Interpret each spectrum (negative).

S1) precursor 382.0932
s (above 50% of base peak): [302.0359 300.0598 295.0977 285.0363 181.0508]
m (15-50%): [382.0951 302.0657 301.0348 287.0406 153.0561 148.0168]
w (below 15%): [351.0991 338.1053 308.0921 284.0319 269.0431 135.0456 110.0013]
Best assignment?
Ion formula probably C20H16NO7-. CE 27.5.

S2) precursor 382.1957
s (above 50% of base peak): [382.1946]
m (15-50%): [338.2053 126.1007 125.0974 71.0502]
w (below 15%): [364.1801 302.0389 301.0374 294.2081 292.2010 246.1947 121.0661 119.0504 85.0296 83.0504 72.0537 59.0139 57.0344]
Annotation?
Neutral losses: CO2 to 338.2053. Small ions: 125.0974 C8H13O-, 121.0661 C8H9O-, 85.0296 C4H5O2-, 83.0504 C5H7O-, 71.0502 C4H7O-, 59.0139 C2H3O2-, 57.0344 C3H5O-. CE 27.5.

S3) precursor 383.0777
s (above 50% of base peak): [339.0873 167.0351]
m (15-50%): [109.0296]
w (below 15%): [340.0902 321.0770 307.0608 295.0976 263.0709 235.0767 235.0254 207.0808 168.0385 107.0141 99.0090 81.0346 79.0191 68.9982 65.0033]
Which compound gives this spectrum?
Ion formula probably C20H15O8-. Confidence 0.84. CE 27.5.
Fragment ions: m/z 79.0191 C5H3O-; m/z 99.0090 C4H3O3-; m/z 109.0296 C6H5O2-; m/z 167.0351 C8H7O4-; m/z 235.0254 C11H7O6- loss of C9H8O2; m/z 235.0767 C16H11O2- loss of C4H4O6; m/z 263.0709 C17H11O3- loss of C3H4O5; m/z 295.0976 C18H15O4- loss of C2O4; m/z 307.0608 C18H11O5- loss of C2H4O3; m/z 321.0770 C19H13O5- loss of CH2O3; m/z 339.0873 C19H15O6- loss of CO2
Candidates for C20H16O8 [M-H]-, with the chance of each: tetracenomycin F2, CC(=O)c1c(C=C(O)CC(=O)O)cc2c(c1O)C(=O)c1c(O)cc(O)cc1C2: 0.19; Tetracenomycin-F2, CC(=O)c1c(C=C(O)CC(=O)O)cc2cc3cc(O)cc(O)c3c(O)c2c1O: 0.05; none of these: 0.76

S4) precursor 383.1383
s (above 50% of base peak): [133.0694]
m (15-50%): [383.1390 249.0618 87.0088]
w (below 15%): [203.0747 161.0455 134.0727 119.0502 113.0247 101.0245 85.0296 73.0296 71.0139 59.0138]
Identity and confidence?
Small ions: 101.0245 C4H5O3-, 87.0088 C3H3O3-, 85.0296 C4H5O2-, 71.0139 C3H3O2-, 59.0138 C2H3O2-. Tentative formulas, best first: C15H27O9S-, score 0.23. CE 27.5.

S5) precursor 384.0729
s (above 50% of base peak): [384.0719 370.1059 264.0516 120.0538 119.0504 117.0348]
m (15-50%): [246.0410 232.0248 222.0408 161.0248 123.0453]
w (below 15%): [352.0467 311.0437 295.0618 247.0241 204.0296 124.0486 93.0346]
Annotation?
Likely formula C19H15NO8 ([M-H]-, ion C19H14NO8-). Confidence 0.82. CE 27.5.
Fragment ions: m/z 93.0346 C6H5O-; m/z 117.0348 C8H5O-; m/z 119.0504 C8H7O-; m/z 123.0453 C7H7O2-; m/z 161.0248 C9H5O3-; m/z 204.0296 C10H6NO4- loss of C9H8O4; m/z 222.0408 C10H8NO5- loss of C9H6O3; m/z 232.0248 C11H6NO5- loss of C8H8O3; m/z 246.0410 C12H8NO5- loss of C7H6O3; m/z 264.0516 C12H10NO6- loss of C7H4O2; m/z 295.0618 C17H11O5- loss of C2H3NO3; m/z 352.0467 C18H10NO7- loss of CH4O; m/z 384.0719 C19H14NO8- precursor

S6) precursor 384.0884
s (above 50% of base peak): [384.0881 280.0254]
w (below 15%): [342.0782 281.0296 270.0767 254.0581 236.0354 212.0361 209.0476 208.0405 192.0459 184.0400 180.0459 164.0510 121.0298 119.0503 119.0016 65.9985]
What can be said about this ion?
Neutral losses: C2H2O to 342.0782. Tentative formulas, best first: C23H14NO5-, score 0.80. The first would be C23H15NO5 as [M-H]-. Assuming C23H14NO5-: fragment formulas: 342.0782 C21H12NO4-, 184.0400 C11H6NO2-, 65.9985 C3NO-. CE 27.5.

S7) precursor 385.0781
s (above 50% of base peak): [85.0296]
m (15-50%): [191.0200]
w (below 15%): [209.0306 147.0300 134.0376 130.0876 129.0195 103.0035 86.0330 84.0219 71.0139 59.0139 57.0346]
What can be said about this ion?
Likely O-Feruloylgalactaric acid, COc1cc(C=CC(=O)OC(C(=O)O)C(O)C(O)C(O)C(=O)O)ccc1O (C16H18O11, [M-H]-). Confidence 0.82. CE 27.5.
Fragment ions: m/z 57.0346 C3H5O-; m/z 59.0139 C2H3O2- acetate or sugar cross-ring ion; m/z 85.0296 C4H5O2-; m/z 129.0195 C5H5O4-; m/z 147.0300 C5H7O5-; m/z 191.0200 C6H7O7- from *C(C(=O)O)C(O)C(O)C(O)C(=O)O; m/z 209.0306 C6H9O8- from *OC(C(=O)O)C(O)C(O)C(O)C(=O)O
Candidates for C16H18O11 [M-H]-, with the chance of each: O-Feruloylgalactaric acid, COc1cc(C=CC(=O)OC(C(=O)O)C(O)C(O)C(O)C(=O)O)ccc1O: 0.82; none of these: 0.18

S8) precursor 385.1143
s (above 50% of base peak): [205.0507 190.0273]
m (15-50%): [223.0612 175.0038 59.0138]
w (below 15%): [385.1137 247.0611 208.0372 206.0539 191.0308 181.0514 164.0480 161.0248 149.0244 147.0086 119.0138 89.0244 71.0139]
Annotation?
Likely formula C17H22O10 ([M-H]-, ion C17H21O10-). Likely class: Cinnamic acids and derivatives. Confidence 1.00. CE 27.5.
Fragment ions: m/z 59.0138 C2H3O2-; m/z 71.0139 C3H3O2-; m/z 89.0244 C3H5O3-; m/z 149.0244 C8H5O3-; m/z 161.0248 C9H5O3-; m/z 164.0480 C9H8O3-•; m/z 190.0273 C10H6O4-•; m/z 205.0507 C11H9O4- loss of C6H12O6; m/z 223.0612 C11H11O5- loss of C6H10O5; m/z 247.0611 C13H11O5- loss of C4H10O5; m/z 385.1137 C17H21O10- precursor
Candidates for C17H22O10 [M-H]-, with the chance of each: Sinapoylhexoside, COc1cc(C=CC(=O)OC2OC(CO)C(O)C(O)C2O)cc(OC)c1O: 0.08; COc1cc(C=CC(=O)OC2C(CO)OC(O)C(O)C2O)cc(OC)c1O: 0.03; COc1cc(C=CC(=O)OC2C(O)OC(CO)C(O)C2O)cc(OC)c1O (in silico): 0.03; none of these: 0.86

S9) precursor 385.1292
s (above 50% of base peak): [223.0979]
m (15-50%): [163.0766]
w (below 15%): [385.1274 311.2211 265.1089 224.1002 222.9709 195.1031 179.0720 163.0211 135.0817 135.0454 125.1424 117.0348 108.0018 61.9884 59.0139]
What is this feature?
Likely formula C21H22O7 ([M-H]-, ion C21H21O7-). Confidence 0.72. CE 27.5.
Fragment ions: m/z 59.0139 C2H3O2-; m/z 117.0348 C8H5O-; m/z 135.0817 C9H11O-; m/z 163.0766 C10H11O2-; m/z 179.0720 C10H11O3-; m/z 195.1031 C11H15O3- loss of C10H6O4; m/z 223.0979 C12H15O4- loss of C9H6O3; m/z 265.1089 C14H17O5- loss of C7H4O2; m/z 385.1274 C21H21O7- precursor

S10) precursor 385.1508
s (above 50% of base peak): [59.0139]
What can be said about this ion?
Likely formula C17H24O7 ([M+HCOO]-, ion C18H25O9-). Confidence 0.72. CE 27.5.
Fragment ions: m/z 59.0139 C2H3O2-
Candidates for C17H24O7 [M+HCOO]-, with the chance of each: CC(=O)OCC12CC(O)C(C)=CC1OC1C(O)C(O)C2(C)C12CO2: 0.10; NT 2 Toxin, CC(=O)OC1C(O)C2OC3C=C(C)C(O)CC3(CO)C1(C)C21CO1: 0.03; none of these: 0.87

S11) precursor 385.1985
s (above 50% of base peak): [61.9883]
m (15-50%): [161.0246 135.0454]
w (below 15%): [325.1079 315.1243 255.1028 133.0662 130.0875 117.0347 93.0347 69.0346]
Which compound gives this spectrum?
Small ions: 93.0347 C6H5O-. Tentative formulas, best first: C18H29N2O7-, score 0.42. CE 27.5.

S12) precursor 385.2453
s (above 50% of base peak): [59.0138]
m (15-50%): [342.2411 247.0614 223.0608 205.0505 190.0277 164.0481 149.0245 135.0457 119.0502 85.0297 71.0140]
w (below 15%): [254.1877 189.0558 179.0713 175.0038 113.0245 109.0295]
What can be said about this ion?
Small ions: 113.0245 C5H5O3-, 109.0295 C6H5O2-, 85.0297 C4H5O2-, 71.0140 C3H3O2-, 59.0138 C2H3O2-. CE 27.5.

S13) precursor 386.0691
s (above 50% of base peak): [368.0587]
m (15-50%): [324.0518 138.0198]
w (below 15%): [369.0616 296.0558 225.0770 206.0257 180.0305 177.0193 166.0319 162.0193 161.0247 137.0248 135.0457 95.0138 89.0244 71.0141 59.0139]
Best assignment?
Neutral losses: H2O to 368.0587. Small ions: 95.0138 C5H3O2-, 89.0244 C3H5O3-, 71.0141 C3H3O2-, 59.0139 C2H3O2-. CE 27.5.

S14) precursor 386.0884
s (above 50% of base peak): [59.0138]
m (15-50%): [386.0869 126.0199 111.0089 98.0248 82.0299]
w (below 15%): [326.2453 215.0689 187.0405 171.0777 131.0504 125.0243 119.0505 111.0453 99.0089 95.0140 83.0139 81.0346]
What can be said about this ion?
Ion formula probably C19H16NO8-. Confidence 0.60. CE 27.5.
Fragment ions: m/z 59.0138 C2H3O2-; m/z 81.0346 C5H5O-; m/z 82.0299 C4H4NO-; m/z 83.0139 C4H3O2-; m/z 95.0140 C5H3O2-; m/z 98.0248 C4H4NO2-; m/z 99.0089 C4H3O3-; m/z 111.0089 C5H3O3-; m/z 111.0453 C6H7O2-; m/z 119.0505 C8H7O-; m/z 125.0243 C6H5O3-; m/z 126.0199 C5H4NO3-; m/z 131.0504 C9H7O-; m/z 187.0405 C11H7O3- loss of C8H9NO5; m/z 386.0869 C19H16NO8- precursor

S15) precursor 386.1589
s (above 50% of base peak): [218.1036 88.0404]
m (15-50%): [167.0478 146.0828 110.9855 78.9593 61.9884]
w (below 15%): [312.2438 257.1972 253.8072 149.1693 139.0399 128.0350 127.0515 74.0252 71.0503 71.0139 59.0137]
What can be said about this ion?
Small ions: 146.0828 C6H12NO3-, 139.0399 C7H7O3-, 128.0350 C5H6NO3-, 127.0515 C5H7N2O2-, 88.0404 C3H6NO2-, 74.0252 C2H4NO2-, 71.0503 C4H7O-, 71.0139 C3H3O2-, 59.0137 C2H3O2-. Tentative formulas, best first: C14H29NO9P-, score 0.36. CE 27.5.

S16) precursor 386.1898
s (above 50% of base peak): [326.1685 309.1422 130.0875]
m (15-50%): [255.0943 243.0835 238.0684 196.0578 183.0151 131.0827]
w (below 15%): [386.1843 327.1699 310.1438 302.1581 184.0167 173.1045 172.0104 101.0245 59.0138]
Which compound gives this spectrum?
Neutral losses: C2H4O2 to 326.1685. Small ions: 173.1045 C6H13N4O2-, 131.0827 C5H11N2O2-, 130.0875 C6H12NO2-, 101.0245 C4H5O3-, 59.0138 C2H3O2-. CE 27.5.

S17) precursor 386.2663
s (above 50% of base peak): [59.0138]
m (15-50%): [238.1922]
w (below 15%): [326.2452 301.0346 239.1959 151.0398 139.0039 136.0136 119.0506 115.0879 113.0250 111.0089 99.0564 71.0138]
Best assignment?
Ion formula probably C19H36N3O5-. Confidence 0.64. CE 27.5.
Fragment ions: m/z 59.0138 C2H3O2-; m/z 119.0506 C8H7O-; m/z 151.0398 C8H7O3-; m/z 238.1922 C13H24N3O- loss of C6H12O4; m/z 326.2452 C17H32N3O3- loss of C2H4O2

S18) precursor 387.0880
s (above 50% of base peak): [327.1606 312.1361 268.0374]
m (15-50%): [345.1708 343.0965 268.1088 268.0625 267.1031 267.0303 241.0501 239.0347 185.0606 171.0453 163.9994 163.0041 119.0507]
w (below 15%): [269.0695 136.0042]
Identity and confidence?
Ion formula probably C23H15O6-. CE 27.5.

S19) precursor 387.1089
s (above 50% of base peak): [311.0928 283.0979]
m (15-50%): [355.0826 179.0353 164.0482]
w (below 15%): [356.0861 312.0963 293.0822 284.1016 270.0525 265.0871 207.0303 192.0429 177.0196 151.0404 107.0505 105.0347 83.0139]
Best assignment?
Ion formula probably C20H19O8-. Confidence 0.82. CE 27.5.
Fragment ions: m/z 105.0347 C7H5O-; m/z 107.0505 C7H7O-; m/z 151.0404 C8H7O3-; m/z 164.0482 C9H8O3-•; m/z 177.0196 C9H5O4-; m/z 179.0353 C9H7O4-; m/z 192.0429 C10H8O4-•; m/z 207.0303 C10H7O5- loss of C10H12O3; m/z 265.0871 C17H13O3- loss of C3H6O5; m/z 283.0979 C17H15O4- loss of C3H4O4; m/z 293.0822 C18H13O4- loss of C2H6O4; m/z 311.0928 C18H15O5- loss of C2H4O3; m/z 355.0826 C19H15O7- loss of CH4O

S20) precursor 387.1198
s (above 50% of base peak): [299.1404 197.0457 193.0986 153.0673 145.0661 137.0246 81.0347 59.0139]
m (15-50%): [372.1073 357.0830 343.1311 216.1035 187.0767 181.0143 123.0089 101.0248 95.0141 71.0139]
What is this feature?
Neutral losses: CO2 to 343.1311. Tentative formulas, best first: C19H19N2O7-, score 0.81. Assuming C19H19N2O7-: main product ions: 343.1311 C18H19N2O5-, 299.1404 C17H19N2O3-, 216.1035 C13H14NO2-, 197.0457 C9H9O5-, 193.0986 C10H13N2O2-, 187.0767 C12H11O2-, 181.0143 C8H5O5-, 153.0673 C7H9N2O2-, 145.0661 C10H9O-, 137.0246 C7H5O3-, 101.0248 C4H5O3-, 95.0141 C5H3O2-, 81.0347 C5H5O-, 71.0139 C3H3O2-, 59.0139 C2H3O2-. CE 27.5.

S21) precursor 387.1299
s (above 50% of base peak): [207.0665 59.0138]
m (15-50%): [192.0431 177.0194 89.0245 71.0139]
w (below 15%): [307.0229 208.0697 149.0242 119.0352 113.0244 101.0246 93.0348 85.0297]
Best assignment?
Tentatively COc1cc(C(=O)CCOC2OC(CO)C(O)C(O)C2O)cc(OC)c1O or a related isomer (C17H24O10, [M-H]-). Confidence 0.51. CE 27.5.
Fragment ions: m/z 59.0138 C2H3O2-; m/z 71.0139 C3H3O2-; m/z 85.0297 C4H5O2-; m/z 89.0245 C3H5O3-; m/z 93.0348 C6H5O-; m/z 101.0246 C4H5O3-; m/z 113.0244 C5H5O3-; m/z 119.0352 C4H7O4-; m/z 149.0242 C8H5O3-; m/z 177.0194 C9H5O4-; m/z 192.0431 C10H8O4-•; m/z 207.0665 C11H11O4- loss of C6H12O6
Candidates for C17H24O10 [M-H]-, with the chance of each: COc1cc(C(=O)CCOC2OC(CO)C(O)C(O)C2O)cc(OC)c1O: 0.20; none of these: 0.80

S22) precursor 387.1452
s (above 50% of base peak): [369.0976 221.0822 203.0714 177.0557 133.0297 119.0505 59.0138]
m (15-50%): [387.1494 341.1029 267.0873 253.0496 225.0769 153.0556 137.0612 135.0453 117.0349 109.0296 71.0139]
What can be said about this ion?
Ion formula probably C21H23O7-. Confidence 0.85. CE 27.5.
Fragment ions: m/z 59.0138 C2H3O2-; m/z 71.0139 C3H3O2-; m/z 109.0296 C6H5O2-; m/z 117.0349 C8H5O-; m/z 119.0505 C8H7O-; m/z 133.0297 C8H5O2-; m/z 135.0453 C8H7O2-; m/z 137.0612 C8H9O2-; m/z 153.0556 C8H9O3-; m/z 177.0557 C10H9O3-; m/z 203.0714 C12H11O3- loss of C9H12O4; m/z 221.0822 C12H13O4- loss of C9H10O3; m/z 225.0769 C11H13O5- loss of C10H10O2; m/z 267.0873 C13H15O6- loss of C8H8O; m/z 341.1029 C19H17O6- loss of C2H6O; m/z 387.1494 C21H23O7- precursor

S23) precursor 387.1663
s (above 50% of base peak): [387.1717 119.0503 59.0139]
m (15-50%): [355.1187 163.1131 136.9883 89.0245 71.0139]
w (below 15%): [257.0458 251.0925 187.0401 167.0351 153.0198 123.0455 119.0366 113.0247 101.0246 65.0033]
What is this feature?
Tentative formulas, best first: C18H27O9-, score 0.88. The first would be C18H28O9 as [M-H]-. Assuming C18H27O9-: fragments: 251.0925 C13H15O5-, 187.0401 C11H7O3-, 167.0351 C8H7O4-, 163.1131 C11H15O-, 153.0198 C7H5O4-, 123.0455 C7H7O2-, 119.0503 C8H7O-, 113.0247 C5H5O3-, 101.0246 C4H5O3-, 89.0245 C3H5O3-, 71.0139 C3H3O2-, 65.0033 C4HO-, 59.0139 C2H3O2-. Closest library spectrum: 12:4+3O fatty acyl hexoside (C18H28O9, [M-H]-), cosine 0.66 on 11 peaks; too weak to name it. CE 27.5.

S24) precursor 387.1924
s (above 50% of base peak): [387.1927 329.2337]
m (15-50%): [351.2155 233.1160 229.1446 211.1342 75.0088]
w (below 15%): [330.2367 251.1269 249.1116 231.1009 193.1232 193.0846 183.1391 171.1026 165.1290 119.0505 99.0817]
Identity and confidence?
Neutral losses: HCl to 351.2155. Small ions: 171.1026 C9H15O3-, 165.1290 C11H17O-, 99.0817 C6H11O-, 75.0088 C2H3O3-. CE 27.5.

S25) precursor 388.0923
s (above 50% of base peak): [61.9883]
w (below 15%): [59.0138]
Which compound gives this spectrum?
Small ions: 59.0138 C2H3O2-. Tentative formulas, best first: C14H19N3O8P-, score 0.16. CE 27.5.

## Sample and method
Source given for the study: Scutellaria barbata
Instrument: Q Exactive
Study: Reference metabolome of Scutellaria barbata, several tissues, redundant spectra removed
